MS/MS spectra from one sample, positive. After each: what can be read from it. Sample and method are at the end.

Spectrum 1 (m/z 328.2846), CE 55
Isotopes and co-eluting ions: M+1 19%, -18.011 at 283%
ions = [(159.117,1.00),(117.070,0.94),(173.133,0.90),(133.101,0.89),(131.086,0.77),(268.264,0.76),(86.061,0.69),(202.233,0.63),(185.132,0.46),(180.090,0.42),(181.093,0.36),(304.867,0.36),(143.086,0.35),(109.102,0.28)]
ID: Ion formula probably C19H38NO3+. Estimated probability 0.68. RT 12.0 min.
Peak assignments: 86.061 C4H8NO+; 109.102 C8H13+; 117.070 C9H9+; 131.086 C10H11+; 133.101 C10H13+; 143.086 C11H11+; 159.117 C12H15+; 173.133 C13H17+

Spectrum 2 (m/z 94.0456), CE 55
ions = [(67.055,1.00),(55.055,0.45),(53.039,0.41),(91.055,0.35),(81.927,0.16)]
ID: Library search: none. No formula scored well. RT 12.1 min.

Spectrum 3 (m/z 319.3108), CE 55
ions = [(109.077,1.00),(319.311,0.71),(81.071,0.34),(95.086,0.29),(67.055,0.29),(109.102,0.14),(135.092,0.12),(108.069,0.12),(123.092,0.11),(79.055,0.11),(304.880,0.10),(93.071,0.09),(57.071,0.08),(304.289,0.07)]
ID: Ion formula probably C21H39N2+. Estimated probability 0.71. RT 12.3 min.
Peak assignments: 57.071 C4H9+; 67.055 C5H7+; 79.055 C6H7+; 81.071 C6H9+; 93.071 C7H9+; 95.086 C7H11+; 108.069 C6H8N2+•; 109.077 C6H9N2+; 109.102 C8H13+; 123.092 C7H11N2+; 135.092 C8H11N2+; 319.311 C21H39N2+ (precursor)

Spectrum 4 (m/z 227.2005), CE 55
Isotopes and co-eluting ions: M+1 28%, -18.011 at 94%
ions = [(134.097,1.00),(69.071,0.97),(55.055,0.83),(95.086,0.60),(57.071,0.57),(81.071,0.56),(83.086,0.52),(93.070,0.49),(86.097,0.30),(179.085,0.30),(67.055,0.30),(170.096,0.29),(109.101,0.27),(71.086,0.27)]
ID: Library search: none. No formula scored well. Small ions: 109.101 C8H13+, 95.086 C7H11+, 83.086 C6H11+, 81.071 C6H9+, 71.086 C5H11+, 69.071 C5H9+, 67.055 C5H7+, 57.071 C4H9+, 55.055 C4H7+. RT 11.9 min.

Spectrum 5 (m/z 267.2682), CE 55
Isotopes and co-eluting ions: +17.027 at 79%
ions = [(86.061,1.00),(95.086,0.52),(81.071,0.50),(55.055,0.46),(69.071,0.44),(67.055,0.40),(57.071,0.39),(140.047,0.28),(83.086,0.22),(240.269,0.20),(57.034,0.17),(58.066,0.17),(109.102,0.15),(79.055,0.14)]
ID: Composition C18H35O+; not identified further. Estimated probability 0.99. RT 12.2 min.
Peak assignments: 55.055 C4H7+; 57.034 C3H5O+; 57.071 C4H9+; 67.055 C5H7+; 69.071 C5H9+; 79.055 C6H7+; 81.071 C6H9+; 83.086 C6H11+; 95.086 C7H11+; 109.102 C8H13+

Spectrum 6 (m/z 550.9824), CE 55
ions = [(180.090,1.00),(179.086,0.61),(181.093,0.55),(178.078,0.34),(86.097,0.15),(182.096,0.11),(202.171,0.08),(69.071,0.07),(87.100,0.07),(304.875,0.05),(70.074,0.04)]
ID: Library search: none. No formula scored well. Small ions: 86.097 C5H12N+, 69.071 C5H9+. The spectrum may be mixed. RT 12.1 min.

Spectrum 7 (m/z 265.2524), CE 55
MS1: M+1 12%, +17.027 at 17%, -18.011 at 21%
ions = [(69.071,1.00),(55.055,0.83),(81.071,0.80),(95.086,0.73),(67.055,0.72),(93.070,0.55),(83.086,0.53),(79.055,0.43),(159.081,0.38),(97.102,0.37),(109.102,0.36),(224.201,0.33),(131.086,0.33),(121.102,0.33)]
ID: Ion C18H33O+, likely [M+H-H2O]+ of C18H34O2; structure open. Class: Fatty Acyls. Estimated probability 0.89. RT 11.9 min.
Peak assignments: 55.055 C4H7+; 67.055 C5H7+; 69.071 C5H9+; 79.055 C6H7+; 81.071 C6H9+; 83.086 C6H11+; 93.070 C7H9+; 95.086 C7H11+; 97.102 C7H13+; 109.102 C8H13+; 121.102 C9H13+

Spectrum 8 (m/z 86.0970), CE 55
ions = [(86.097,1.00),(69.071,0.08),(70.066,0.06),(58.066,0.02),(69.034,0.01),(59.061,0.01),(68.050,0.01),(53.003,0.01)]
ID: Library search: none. No formula scored well. Precursor loses NH3 to 69.071, C2H4 to 58.066. Small ions: 70.066 C4H8N+, 69.071 C5H9+. Possible markers: 70.066 (proline immonium). RT 12.0 min.

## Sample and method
Species: Bacteroides fragilis
Mass spectrometer: Thermo Q-Exactive HF
Study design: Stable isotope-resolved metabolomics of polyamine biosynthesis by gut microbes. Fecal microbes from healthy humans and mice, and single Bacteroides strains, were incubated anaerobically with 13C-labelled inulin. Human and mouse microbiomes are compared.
Material: microbial cells
Treatment: 13C-labelled inulin tracer
Method: Fmoc-derivatization-LC-HRMS
Time: 24 h
Strain: ATCC 25285
Dataset: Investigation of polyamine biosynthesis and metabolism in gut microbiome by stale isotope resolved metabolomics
